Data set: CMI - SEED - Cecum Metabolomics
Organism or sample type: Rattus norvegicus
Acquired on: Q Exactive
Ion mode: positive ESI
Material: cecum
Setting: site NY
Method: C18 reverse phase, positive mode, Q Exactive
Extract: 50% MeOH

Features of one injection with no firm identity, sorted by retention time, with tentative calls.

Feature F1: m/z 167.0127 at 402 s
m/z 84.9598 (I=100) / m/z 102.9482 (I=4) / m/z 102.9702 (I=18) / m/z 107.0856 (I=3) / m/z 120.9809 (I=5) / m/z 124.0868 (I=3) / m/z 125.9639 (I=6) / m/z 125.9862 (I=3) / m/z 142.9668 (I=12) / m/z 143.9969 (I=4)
Reads as inorganic or metal-containing ion.

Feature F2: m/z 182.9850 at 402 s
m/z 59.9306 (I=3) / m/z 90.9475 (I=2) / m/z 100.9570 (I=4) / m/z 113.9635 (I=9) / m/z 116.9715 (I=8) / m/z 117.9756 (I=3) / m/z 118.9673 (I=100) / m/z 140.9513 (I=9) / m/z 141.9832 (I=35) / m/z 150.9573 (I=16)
Reads as inorganic or metal-containing ion.

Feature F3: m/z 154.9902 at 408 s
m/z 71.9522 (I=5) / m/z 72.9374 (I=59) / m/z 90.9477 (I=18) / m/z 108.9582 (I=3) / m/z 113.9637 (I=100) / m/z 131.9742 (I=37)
Reads as inorganic or metal-containing ion.

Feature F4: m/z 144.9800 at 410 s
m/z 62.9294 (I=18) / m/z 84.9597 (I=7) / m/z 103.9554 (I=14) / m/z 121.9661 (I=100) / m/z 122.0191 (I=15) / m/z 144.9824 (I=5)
Reads as inorganic or metal-containing ion.

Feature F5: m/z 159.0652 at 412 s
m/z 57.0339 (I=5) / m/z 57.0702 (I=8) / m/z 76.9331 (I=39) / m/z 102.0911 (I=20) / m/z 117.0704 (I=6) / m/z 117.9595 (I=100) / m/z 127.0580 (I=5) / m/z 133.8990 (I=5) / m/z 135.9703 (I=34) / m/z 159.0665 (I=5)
Reads as inorganic or metal-containing ion. A better scan would help confirm this.

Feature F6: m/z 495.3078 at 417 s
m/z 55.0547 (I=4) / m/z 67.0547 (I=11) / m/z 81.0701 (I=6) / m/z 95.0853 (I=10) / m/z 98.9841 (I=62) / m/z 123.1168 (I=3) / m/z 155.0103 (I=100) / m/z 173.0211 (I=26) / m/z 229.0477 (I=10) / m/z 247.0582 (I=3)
Likely formula C24H47O8P ([M+H]+, ion C24H48O8P+). Class: Glycerophospholipids.
Annotated peaks: m/z 67.0547 C5H7+; m/z 81.0701 C6H9+; m/z 95.0853 C7H11+; m/z 98.9841 H4O4P+; m/z 155.0103 C3H8O5P+; m/z 173.0211 C3H10O6P+; m/z 229.0477 C6H14O7P+

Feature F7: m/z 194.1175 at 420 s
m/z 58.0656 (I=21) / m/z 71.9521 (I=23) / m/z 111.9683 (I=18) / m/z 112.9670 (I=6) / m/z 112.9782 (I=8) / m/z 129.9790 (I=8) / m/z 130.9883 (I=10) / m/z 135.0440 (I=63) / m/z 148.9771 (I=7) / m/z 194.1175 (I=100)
Likely formula C11H16NO2 ([M]+, ion C11H16NO2+).
Annotated peaks: m/z 58.0656 C3H8N+; m/z 135.0440 C8H7O2+ (loss of C3H9N); m/z 194.1175 precursor
Chance of each structure for C11H16NO2 [M]+: (4-carboxyphenyl)methyl-trimethylazanium, C[N+](C)(C)Cc1ccc(C(=O)O)cc1 0.53; something else 0.47

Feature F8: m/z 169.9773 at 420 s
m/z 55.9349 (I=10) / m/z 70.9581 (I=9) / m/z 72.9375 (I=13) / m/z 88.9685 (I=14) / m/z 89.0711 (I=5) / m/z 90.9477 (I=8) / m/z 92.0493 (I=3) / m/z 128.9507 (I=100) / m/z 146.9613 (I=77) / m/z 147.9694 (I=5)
Reads as inorganic or metal-containing ion.

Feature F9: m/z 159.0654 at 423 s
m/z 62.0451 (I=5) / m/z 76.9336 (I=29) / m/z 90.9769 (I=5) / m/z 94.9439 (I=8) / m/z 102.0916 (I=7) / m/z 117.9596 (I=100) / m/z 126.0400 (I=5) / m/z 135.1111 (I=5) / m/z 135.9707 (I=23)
Reads as inorganic or metal-containing ion.

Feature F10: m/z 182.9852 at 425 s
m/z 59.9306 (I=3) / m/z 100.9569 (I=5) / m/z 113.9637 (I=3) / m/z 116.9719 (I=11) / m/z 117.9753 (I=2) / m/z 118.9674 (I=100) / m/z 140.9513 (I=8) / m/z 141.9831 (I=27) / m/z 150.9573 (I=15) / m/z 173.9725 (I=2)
Reads as inorganic or metal-containing ion.

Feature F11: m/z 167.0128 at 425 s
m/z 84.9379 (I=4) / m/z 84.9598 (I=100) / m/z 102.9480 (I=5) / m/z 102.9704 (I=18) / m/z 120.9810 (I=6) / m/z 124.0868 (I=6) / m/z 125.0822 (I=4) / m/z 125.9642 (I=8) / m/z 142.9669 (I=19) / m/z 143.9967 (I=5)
Reads as inorganic or metal-containing ion.

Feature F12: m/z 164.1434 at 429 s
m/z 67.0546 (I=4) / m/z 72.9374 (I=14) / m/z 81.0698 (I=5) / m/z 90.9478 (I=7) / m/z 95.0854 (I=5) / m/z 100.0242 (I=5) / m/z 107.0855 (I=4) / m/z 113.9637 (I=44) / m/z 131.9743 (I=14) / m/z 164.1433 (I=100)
Reads as inorganic or metal-containing ion. A better scan would help confirm this.

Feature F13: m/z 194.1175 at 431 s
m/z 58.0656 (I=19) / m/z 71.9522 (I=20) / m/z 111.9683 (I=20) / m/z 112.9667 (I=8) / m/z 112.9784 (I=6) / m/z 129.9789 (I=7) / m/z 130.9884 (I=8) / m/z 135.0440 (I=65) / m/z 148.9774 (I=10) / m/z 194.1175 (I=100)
Likely formula C11H16NO2 ([M]+, ion C11H16NO2+).
Annotated peaks: m/z 58.0656 C3H8N+; m/z 135.0440 C8H7O2+ (loss of C3H9N); m/z 194.1175 precursor
Chance of each structure for C11H16NO2 [M]+: (4-carboxyphenyl)methyl-trimethylazanium, C[N+](C)(C)Cc1ccc(C(=O)O)cc1 0.53; something else 0.47

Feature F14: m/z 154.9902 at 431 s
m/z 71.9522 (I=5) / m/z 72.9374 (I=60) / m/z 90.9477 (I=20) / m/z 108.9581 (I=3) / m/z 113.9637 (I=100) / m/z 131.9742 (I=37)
Reads as inorganic or metal-containing ion.

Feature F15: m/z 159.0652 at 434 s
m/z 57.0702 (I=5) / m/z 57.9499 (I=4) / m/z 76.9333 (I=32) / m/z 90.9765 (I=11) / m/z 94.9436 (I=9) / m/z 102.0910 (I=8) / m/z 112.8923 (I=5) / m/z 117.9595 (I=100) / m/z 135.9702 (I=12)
Reads as inorganic or metal-containing ion.

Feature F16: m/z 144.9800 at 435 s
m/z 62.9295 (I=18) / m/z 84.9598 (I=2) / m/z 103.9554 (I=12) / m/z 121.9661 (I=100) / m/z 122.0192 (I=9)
Reads as inorganic or metal-containing ion.

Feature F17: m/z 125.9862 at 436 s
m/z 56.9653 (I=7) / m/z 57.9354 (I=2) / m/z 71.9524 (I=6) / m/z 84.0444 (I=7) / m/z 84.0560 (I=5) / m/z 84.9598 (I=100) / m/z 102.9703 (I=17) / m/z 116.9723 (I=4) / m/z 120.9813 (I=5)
Reads as calcium adduct ion (CaC3H4NO2+).

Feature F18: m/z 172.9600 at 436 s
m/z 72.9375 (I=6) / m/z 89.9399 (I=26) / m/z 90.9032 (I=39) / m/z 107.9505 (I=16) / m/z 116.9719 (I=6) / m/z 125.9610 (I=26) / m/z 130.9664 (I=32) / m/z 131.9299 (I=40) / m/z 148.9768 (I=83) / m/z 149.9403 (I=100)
Reads as inorganic or metal-containing ion.

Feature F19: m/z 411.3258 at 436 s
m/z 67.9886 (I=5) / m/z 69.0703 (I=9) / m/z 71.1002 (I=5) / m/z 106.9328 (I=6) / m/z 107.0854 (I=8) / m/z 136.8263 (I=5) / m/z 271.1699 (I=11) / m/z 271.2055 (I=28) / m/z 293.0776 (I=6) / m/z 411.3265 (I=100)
Tentative composition C28H43O2+.
Annotated peaks: m/z 67.9886 C3O2+•; m/z 69.0703 C5H9+; m/z 107.0854 C8H11+; m/z 271.1699 C18H23O2+; m/z 271.2055 C19H27O+; m/z 411.3265 precursor
Chance of each structure for C28H42O2 [M+H]+: C=CC(C)CCC1=C(C)C2C(CC3C4CC=C5CC(O)CCC5(C)C4CCC32C)O1 0.17; something else 0.83

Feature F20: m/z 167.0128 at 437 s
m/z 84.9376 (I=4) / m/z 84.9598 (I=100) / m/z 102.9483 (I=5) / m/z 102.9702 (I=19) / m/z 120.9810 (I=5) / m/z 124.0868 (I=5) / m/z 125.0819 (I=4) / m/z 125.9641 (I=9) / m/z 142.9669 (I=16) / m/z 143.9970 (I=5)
Reads as inorganic or metal-containing ion.

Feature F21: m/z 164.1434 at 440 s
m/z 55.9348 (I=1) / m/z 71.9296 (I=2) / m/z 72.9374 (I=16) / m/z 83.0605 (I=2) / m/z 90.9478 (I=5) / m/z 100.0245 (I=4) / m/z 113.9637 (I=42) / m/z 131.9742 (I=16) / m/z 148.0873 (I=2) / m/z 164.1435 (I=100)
Reads as inorganic or metal-containing ion.

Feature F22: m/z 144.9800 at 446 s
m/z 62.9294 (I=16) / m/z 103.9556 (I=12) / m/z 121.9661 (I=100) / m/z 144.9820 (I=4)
Reads as inorganic or metal-containing ion. A better scan would help confirm this.

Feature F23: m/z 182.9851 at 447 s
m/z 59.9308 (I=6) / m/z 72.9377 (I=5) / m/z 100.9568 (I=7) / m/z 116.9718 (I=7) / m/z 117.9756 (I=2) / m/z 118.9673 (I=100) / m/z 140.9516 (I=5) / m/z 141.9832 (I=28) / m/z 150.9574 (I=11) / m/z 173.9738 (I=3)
Reads as inorganic or metal-containing ion.

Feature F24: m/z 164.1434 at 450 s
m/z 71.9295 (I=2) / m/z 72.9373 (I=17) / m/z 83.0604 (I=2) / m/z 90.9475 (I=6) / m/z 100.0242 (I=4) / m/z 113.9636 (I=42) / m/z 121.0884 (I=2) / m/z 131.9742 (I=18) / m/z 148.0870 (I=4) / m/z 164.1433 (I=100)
Reads as inorganic or metal-containing ion.

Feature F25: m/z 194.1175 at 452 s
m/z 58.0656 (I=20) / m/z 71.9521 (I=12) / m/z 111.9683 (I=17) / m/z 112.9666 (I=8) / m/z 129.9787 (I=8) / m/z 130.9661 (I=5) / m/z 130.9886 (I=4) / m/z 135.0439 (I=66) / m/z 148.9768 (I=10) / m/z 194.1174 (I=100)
Likely formula C11H16NO2 ([M]+, ion C11H16NO2+).
Annotated peaks: m/z 58.0656 C3H8N+; m/z 135.0439 C8H7O2+ (loss of C3H9N); m/z 194.1174 precursor
Chance of each structure for C11H16NO2 [M]+: (4-carboxyphenyl)methyl-trimethylazanium, C[N+](C)(C)Cc1ccc(C(=O)O)cc1 0.53; something else 0.47

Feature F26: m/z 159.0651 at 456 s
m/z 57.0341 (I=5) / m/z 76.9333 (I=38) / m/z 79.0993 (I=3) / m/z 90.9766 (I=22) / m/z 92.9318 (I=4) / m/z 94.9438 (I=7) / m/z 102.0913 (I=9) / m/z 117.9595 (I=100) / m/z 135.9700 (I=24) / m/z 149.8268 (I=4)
Reads as inorganic or metal-containing ion.

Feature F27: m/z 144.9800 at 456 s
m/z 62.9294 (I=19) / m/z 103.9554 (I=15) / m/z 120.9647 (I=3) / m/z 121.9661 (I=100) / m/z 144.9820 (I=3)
Reads as inorganic or metal-containing ion.

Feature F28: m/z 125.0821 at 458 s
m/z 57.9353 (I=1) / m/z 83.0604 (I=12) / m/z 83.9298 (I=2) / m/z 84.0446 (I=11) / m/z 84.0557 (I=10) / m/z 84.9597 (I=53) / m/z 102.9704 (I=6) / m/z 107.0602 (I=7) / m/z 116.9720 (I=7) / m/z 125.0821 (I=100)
Fragments with one fitting formula: 84.0557 C3H6N3+, 84.0446 C4H6NO+, 83.0604 C4H7N2+. No formula scored well. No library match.

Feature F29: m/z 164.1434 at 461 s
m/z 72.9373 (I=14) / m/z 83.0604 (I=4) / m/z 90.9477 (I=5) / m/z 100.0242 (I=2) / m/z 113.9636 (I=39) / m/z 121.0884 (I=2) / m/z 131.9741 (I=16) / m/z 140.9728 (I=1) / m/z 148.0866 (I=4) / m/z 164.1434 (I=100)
Reads as inorganic or metal-containing ion.

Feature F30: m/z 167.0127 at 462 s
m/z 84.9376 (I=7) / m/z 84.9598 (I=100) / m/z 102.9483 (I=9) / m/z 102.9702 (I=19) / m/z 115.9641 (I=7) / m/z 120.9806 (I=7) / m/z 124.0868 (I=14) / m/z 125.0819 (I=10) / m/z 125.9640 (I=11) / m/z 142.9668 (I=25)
Reads as inorganic or metal-containing ion.

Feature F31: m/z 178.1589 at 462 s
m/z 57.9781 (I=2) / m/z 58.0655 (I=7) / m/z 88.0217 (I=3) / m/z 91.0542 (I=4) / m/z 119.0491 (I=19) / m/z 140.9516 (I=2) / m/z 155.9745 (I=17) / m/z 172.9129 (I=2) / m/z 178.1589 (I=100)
Tentative composition C12H20N+.

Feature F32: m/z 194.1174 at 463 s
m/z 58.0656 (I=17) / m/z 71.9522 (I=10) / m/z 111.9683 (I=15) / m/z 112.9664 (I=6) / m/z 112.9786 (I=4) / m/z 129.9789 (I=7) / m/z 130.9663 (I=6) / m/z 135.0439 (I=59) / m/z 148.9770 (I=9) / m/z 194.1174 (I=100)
Likely formula C11H16NO2 ([M]+, ion C11H16NO2+).
Annotated peaks: m/z 58.0656 C3H8N+; m/z 135.0439 C8H7O2+ (loss of C3H9N); m/z 194.1174 precursor
Chance of each structure for C11H16NO2 [M]+: (4-carboxyphenyl)methyl-trimethylazanium, C[N+](C)(C)Cc1ccc(C(=O)O)cc1 0.53; something else 0.47

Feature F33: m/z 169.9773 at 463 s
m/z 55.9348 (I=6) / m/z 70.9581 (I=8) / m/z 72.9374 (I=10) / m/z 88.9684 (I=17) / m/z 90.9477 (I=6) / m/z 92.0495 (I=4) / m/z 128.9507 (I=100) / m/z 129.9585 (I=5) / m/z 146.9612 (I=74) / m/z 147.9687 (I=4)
Reads as inorganic or metal-containing ion.

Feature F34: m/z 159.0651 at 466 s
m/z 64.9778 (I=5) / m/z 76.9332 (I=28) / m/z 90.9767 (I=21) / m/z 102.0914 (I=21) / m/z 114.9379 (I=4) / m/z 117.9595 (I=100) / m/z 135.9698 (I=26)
Reads as inorganic or metal-containing ion.
